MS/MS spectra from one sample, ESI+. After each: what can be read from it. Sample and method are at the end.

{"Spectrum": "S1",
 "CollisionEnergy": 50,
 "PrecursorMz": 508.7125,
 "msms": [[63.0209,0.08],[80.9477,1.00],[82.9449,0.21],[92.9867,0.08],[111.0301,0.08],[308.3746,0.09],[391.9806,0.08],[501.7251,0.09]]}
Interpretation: Likely inorganic or metal-containing ion. Retention 8.4 min.

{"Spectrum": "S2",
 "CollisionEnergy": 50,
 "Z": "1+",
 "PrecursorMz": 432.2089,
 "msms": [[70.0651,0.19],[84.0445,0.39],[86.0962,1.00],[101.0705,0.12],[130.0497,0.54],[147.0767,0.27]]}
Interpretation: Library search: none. No formula scored well. Low-mass fragments fit 147.0767 C5H11N2O3+, 130.0497 C5H8NO3+, 101.0705 C4H9N2O+, 86.0962 C5H12N+, 84.0445 C4H6NO+, 70.0651 C4H8N+. Possible markers: 86.0962 (leucine or isoleucine immonium), 84.0445 (glutamate or glutamine fragment), 70.0651 (proline immonium). Retention 10.0 min.

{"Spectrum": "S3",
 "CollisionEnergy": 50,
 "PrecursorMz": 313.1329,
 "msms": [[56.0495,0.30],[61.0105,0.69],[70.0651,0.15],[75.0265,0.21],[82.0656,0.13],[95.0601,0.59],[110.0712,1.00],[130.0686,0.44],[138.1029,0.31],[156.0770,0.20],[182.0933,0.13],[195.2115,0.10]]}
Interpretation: Best ion formula, uncertain: C13H21N4O3S+. Retention 6.9 min.
Fragment ions: 56.0495 = C3H6N+ | 61.0105 = C2H5S+ | 70.0651 = C4H8N+ | 75.0265 = C3H7S+ | 82.0656 = C5H8N+ | 95.0601 = C5H7N2+ | 110.0712 = C5H8N3+ | 130.0686 = C6H12NS+ (loss of C7H9N3O3) | 138.1029 = C7H12N3+ (loss of C6H9NO3S) | 156.0770 = C6H10N3O2+ (loss of C7H11NOS) | 182.0933 = C10H14O3+•

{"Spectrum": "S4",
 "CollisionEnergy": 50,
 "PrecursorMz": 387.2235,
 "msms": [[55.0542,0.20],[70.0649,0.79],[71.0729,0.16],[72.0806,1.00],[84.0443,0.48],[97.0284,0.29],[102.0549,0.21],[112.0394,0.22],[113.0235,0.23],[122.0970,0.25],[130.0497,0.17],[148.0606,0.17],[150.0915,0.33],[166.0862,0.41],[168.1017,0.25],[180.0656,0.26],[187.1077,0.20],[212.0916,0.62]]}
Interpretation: Likely formula C17H30N4O6 ([M+H]+, ion C17H31N4O6+). This scan alone may not settle the call. The spectrum may be mixed. Retention 7.4 min.
Fragment ions: 55.0542 = C4H7+ | 70.0649 = C4H8N+ | 72.0806 = C4H10N+ | 84.0443 = C4H6NO+ | 97.0284 = C5H5O2+ | 102.0549 = C4H8NO2+ | 112.0394 = C5H6NO2+ | 113.0235 = C5H5O3+ | 122.0970 = C8H12N+ | 130.0497 = C5H8NO3+ | 148.0606 = C5H10NO4+ | 150.0915 = C9H12NO+ | 166.0862 = C9H12NO2+ | 168.1017 = C9H14NO2+ | 180.0656 = C9H10NO3+ | 187.1077 = C8H15N2O3+ | 212.0916 = C10H14NO4+ (loss of C7H17N3O2)
Chance of each structure for C17H30N4O6 [M+H]+: CC(NC(=O)C1CCCN1C(=O)C(NC(=O)C(N)C(C)O)C(C)C)C(=O)O (in silico) (15%) | other (85%)

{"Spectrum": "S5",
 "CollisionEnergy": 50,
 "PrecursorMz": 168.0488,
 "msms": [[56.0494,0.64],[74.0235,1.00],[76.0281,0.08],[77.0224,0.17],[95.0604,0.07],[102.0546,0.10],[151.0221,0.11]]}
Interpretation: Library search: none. No formula scored well. Mass differences fit NH3 to 151.0221. Low-mass fragments fit 102.0546 C4H8NO2+, 74.0235 C2H4NO2+, 56.0494 C3H6N+. Retention 9.4 min.

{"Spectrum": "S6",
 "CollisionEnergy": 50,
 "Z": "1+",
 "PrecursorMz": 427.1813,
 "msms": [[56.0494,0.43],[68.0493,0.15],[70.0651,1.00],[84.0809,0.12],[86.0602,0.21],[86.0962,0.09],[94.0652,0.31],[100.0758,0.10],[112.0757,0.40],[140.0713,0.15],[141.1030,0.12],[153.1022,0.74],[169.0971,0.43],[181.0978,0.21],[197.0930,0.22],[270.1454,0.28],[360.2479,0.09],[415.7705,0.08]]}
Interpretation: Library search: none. No formula scored well. Low-mass fragments fit 169.0971 C8H13N2O2+, 153.1022 C8H13N2O+, 112.0757 C6H10NO+, 100.0758 C5H10NO+, 94.0652 C6H8N+, 86.0962 C5H12N+, 86.0602 C4H8NO+, 84.0809 C5H10N+, 70.0651 C4H8N+, 68.0493 C4H6N+, 56.0494 C3H6N+. Possible markers: 70.0651 (proline immonium). Retention 9.8 min.

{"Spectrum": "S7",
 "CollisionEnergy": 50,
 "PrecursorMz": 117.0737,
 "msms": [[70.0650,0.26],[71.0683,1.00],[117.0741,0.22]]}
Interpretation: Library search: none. No formula scored well. Mass differences fit CH2O2 to 71.0683. Retention 9.8 min.

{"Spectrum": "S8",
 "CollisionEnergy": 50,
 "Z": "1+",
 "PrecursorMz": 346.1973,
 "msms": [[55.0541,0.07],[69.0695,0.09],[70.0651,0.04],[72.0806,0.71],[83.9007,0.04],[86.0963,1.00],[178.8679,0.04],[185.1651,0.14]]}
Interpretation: Likely formula C15H27N3O6 ([M+H]+, ion C15H28N3O6+). This scan alone may not settle the call. Retention 6.7 min.
Fragment ions: 55.0541 = C4H7+ | 69.0695 = C5H9+ | 70.0651 = C4H8N+ | 72.0806 = C4H10N+ | 86.0963 = C5H12N+ | 185.1651 = C10H21N2O+ (loss of C5H7NO5)

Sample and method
Species: Escherichia coli
Instrument: Thermo Orbitrap Exploris 240
Material: culture supernatant
Dose: 4x MIC
Strain: clinical isolate
Time: 2 h
Project: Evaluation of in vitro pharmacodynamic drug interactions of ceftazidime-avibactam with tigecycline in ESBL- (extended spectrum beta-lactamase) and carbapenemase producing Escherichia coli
